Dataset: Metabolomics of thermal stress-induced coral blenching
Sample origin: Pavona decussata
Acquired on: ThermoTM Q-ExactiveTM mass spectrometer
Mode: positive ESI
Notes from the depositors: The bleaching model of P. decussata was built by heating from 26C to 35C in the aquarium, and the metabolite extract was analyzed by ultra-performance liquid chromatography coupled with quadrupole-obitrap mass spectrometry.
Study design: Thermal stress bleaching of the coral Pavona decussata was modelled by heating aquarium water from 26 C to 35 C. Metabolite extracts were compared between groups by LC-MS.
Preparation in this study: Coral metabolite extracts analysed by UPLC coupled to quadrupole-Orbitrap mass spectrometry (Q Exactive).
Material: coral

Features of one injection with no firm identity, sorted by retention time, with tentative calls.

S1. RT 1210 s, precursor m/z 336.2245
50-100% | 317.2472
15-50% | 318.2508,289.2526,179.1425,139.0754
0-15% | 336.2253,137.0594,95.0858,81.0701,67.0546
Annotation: Best ion formula, uncertain: C20H31O4+. The selected precursor is its M+1 isotope peak.

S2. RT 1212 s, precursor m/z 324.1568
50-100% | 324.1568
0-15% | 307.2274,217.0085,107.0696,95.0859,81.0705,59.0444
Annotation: Composition C18H23NNaO3+; not identified further. Another ion of the same compound would help confirm this.

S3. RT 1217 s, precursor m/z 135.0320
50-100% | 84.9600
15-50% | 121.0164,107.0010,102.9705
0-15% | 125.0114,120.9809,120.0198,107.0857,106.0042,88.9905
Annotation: Probably not a sample metabolite as such: magnesium adduct ion, MgC3H11O2S+.

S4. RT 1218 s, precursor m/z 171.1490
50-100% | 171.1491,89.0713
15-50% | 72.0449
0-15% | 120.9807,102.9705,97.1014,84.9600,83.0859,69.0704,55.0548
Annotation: [M+H]+ of C9H18N2O; best candidate, uncertain: 3-Cyclohexyl-1,1-dimethylurea, CN(C)C(=O)NC1CCCCC1.
Annotated peaks: 171.1491 C9H19N2O+ precursor | 89.0713 C3H9N2O+ (loss of C6H10) | 83.0859 C6H11+ (loss of C3H8N2O) | 72.0449 C3H6NO+ (loss of C6H13N) | 69.0704 C5H9+ | 55.0548 C4H7+
Chance of each structure for C9H18N2O [M+H]+: 3-Cyclohexyl-1,1-dimethylurea, CN(C)C(=O)NC1CCCCC1, p=0.62 | something else, p=0.38

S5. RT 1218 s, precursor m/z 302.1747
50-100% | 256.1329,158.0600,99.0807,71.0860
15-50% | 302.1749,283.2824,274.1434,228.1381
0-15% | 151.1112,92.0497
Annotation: C18H24NO3+; most likely C18H23NO3 as [M+H]+. No structure assigned.
Annotated peaks: 302.1749 C18H24NO3+ precursor | 274.1434 C16H20NO3+ (loss of C2H4) | 256.1329 C16H18NO2+ (loss of C2H6O) | 228.1381 C15H18NO+ (loss of C3H6O2) | 158.0600 C10H8NO+ | 151.1112 C10H15O+ | 99.0807 C6H11O+ | 92.0497 C6H6N+ | 71.0860 C5H11+

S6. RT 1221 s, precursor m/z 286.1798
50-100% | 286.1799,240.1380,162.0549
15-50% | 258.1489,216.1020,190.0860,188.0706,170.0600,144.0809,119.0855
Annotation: C18H24NO2+; most likely C18H23NO2 as [M+H]+. No structure assigned.
Annotated peaks: 286.1799 C18H24NO2+ precursor | 258.1489 C16H20NO2+ (loss of C2H4) | 240.1380 C16H18NO+ (loss of C2H6O) | 216.1020 C13H14NO2+ (loss of C5H10) | 190.0860 C11H12NO2+ (loss of C7H12) | 188.0706 C11H10NO2+ (loss of C7H14) | 170.0600 C11H8NO+ | 162.0549 C9H8NO2+ | 144.0809 C10H10N+ | 119.0855 C9H11+

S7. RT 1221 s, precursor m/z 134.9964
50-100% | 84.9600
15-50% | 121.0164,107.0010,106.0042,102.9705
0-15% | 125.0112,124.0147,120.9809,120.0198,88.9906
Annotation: Reads as metal adduct ion.

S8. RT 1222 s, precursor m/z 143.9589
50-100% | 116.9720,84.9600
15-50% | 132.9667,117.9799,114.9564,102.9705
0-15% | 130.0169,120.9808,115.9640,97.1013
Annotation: Reads as inorganic or metal-containing ion.

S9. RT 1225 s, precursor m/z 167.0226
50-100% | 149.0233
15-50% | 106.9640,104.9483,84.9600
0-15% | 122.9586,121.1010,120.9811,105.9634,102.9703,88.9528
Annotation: Reads as inorganic or metal-containing ion. This scan alone may not settle the call.

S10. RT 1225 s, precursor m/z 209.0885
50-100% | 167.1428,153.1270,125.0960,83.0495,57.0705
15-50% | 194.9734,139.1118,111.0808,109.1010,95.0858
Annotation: Small ions: 111.0808 C7H11O+, 83.0495 C5H7O+, 57.0705 C4H9+.

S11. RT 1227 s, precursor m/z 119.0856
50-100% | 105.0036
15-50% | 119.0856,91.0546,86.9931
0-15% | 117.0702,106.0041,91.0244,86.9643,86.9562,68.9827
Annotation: Best ion formula, uncertain: C9H11+. May be an in-source fragment. Some main peaks are unassigned, so the spectrum may be mixed.

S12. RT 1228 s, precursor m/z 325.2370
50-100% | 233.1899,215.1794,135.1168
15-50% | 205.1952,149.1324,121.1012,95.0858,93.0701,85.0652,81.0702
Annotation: Likely the lipid MG 16:3 (C19H32O4, [M+H]+).
Annotated peaks: 233.1899 C16H25O+ (loss of C3H8O3) | 215.1794 C16H23+ | 205.1952 C15H25+ | 149.1324 C11H17+ | 135.1168 C10H15+ | 121.1012 C9H13+ | 95.0858 C7H11+ | 93.0701 C7H9+ | 85.0652 C5H9O+ | 81.0702 C6H9+

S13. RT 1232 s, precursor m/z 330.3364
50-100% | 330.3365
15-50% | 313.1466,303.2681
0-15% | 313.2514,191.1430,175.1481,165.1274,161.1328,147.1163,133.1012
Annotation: No confident match or formula.

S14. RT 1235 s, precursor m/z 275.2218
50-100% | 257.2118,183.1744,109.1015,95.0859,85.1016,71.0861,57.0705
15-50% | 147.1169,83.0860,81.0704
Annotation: Likely the lipid MG 12:0 (C15H30O4, [M+H]+).
Annotated peaks: 257.2118 C15H29O3+ (loss of H2O) | 183.1744 C12H23O+ (loss of C3H8O3) | 147.1169 C11H15+ | 109.1015 C8H13+ | 95.0859 C7H11+ | 85.1016 C6H13+ | 83.0860 C6H11+ | 81.0704 C6H9+ | 71.0861 C5H11+ | 57.0705 C4H9+

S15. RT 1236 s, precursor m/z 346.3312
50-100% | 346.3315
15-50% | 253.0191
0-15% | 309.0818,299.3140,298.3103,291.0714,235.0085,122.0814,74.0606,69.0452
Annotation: Composition C20H44NO3+; not identified further.

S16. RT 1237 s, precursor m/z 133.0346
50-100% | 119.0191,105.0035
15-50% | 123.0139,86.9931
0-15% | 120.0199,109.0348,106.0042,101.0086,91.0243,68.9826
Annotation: Probably not a sample metabolite as such: magnesium adduct ion, MgC3H9O4+.

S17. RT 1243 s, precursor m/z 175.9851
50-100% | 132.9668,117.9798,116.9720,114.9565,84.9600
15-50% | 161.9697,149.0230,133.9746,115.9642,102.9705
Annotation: Reads as inorganic or metal-containing ion.

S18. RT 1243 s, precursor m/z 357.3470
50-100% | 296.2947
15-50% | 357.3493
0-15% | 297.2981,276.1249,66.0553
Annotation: C21H45N2O2+; most likely C21H44N2O2 as [M+H]+. No structure assigned.
Annotated peaks: 357.3493 C21H45N2O2+ precursor | 296.2947 C19H38NO+ (loss of C2H7NO)
Chance of each structure for C21H44N2O2 [M+H]+: 3-(hexadecanoylamino)-N,N-dimethylpropan-1-amine oxide, CCCCCCCCCCCCCCCC(=O)NCCC[N+](C)(C)[O-], p=0.30 | N-[3-(2-hydroxyethylamino)propyl]hexadecanamide, CCCCCCCCCCCCCCCC(=O)NCCCNCCO, p=0.11 | N-[2-(2-hydroxyethylamino)ethyl]heptadecanamide, CCCCCCCCCCCCCCCCC(=O)NCCNCCO, p=0.08 | 6-(2-hydroxyethylamino)-N-tridecylhexanamide, CCCCCCCCCCCCCNC(=O)CCCCCNCCO, p=0.04 | something else, p=0.47

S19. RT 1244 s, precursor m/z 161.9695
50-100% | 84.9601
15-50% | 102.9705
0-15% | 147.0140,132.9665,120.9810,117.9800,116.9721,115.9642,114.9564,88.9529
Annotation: Reads as inorganic or metal-containing ion.

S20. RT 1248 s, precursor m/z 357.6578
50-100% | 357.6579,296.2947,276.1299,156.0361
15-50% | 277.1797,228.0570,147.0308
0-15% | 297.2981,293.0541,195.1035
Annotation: Unknown.

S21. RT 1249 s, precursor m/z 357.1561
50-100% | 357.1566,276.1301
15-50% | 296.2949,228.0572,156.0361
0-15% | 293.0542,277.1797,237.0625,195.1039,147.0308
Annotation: Losses from the precursor: C6H10O5 to 195.1039.

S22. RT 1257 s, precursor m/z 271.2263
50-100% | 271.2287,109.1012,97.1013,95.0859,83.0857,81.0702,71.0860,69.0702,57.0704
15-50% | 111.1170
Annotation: C16H31O3+; most likely C16H30O3 as [M+H]+. No structure assigned.
Annotated peaks: 271.2287 C16H31O3+ precursor | 111.1170 C8H15+ | 109.1012 C8H13+ | 97.1013 C7H13+ | 95.0859 C7H11+ | 83.0857 C6H11+ | 81.0702 C6H9+ | 71.0860 C5H11+ | 69.0702 C5H9+ | 57.0704 C4H9+

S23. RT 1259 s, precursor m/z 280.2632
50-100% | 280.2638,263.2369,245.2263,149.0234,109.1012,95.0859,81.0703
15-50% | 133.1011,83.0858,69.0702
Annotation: Composition C18H34NO+; not identified further.
Annotated peaks: 280.2638 C18H34NO+ precursor | 263.2369 C18H31O+ (loss of NH3) | 245.2263 C18H29+ (loss of H2O + NH3) | 133.1011 C10H13+ | 109.1012 C8H13+ | 95.0859 C7H11+ | 83.0858 C6H11+ | 81.0703 C6H9+ | 69.0702 C5H9+

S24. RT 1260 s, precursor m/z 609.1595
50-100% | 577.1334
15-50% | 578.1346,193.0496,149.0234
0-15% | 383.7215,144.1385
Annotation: Losses from the precursor: CH4O to 577.1334. Tentative formulas, best first: C31H29O13+ 0.56. If right, neutral C31H28O13, [M+H]+. Assuming C31H29O13+: fragments: 577.1334 C30H25O12+, 193.0496 C10H9O4+, 149.0234 C8H5O3+.

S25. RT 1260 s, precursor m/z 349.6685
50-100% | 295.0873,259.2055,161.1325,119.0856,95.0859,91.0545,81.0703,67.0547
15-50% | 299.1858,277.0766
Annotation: Small ions: 119.0856 C9H11+, 95.0859 C7H11+, 91.0545 C7H7+, 81.0703 C6H9+, 67.0547 C5H7+.

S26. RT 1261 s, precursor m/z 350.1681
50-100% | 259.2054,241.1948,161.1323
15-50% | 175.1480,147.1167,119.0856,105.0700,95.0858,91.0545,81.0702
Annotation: Small ions: 147.1167 C11H15+, 119.0856 C9H11+, 105.0700 C8H9+, 95.0858 C7H11+, 91.0545 C7H7+, 81.0702 C6H9+.

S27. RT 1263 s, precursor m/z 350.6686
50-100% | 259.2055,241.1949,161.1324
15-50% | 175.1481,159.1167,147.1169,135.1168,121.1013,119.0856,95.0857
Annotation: Small ions: 147.1169 C11H15+, 135.1168 C10H15+, 121.1013 C9H13+, 119.0856 C9H11+, 95.0857 C7H11+.

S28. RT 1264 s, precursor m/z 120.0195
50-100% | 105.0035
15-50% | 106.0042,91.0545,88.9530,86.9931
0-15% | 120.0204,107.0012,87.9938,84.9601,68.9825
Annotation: No annotation.

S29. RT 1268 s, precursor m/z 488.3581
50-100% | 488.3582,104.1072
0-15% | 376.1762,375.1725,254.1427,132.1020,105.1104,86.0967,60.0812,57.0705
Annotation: [M+H]+ of C26H49NO7; probably CCCCCCC=CCCCCCCCC(=O)OCC(O)COC(OCC[N+](C)(C)C)C(=O)[O-] or a near isomer.
Annotated peaks: 488.3582 C26H50NO7+ precursor | 132.1020 C6H14NO2+ | 104.1072 C5H14NO+
Chance of each structure for C26H49NO7 [M+H]+: CCCCCCC=CCCCCCCCC(=O)OCC(O)COC(OCC[N+](C)(C)C)C(=O)[O-], p=0.75 | something else, p=0.25

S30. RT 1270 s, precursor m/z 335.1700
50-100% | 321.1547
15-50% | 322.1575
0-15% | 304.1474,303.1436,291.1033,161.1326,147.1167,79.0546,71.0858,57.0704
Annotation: Losses from the precursor: CH4O to 303.1436. Tentative formulas, best first: C15H27O8+ 0.73. If right, neutral C15H26O8, [M+H]+. Assuming C15H27O8+: fragments: 321.1547 C14H25O8+, 303.1436 C14H23O7+, 147.1167 C11H15+, 57.0704 C4H9+.
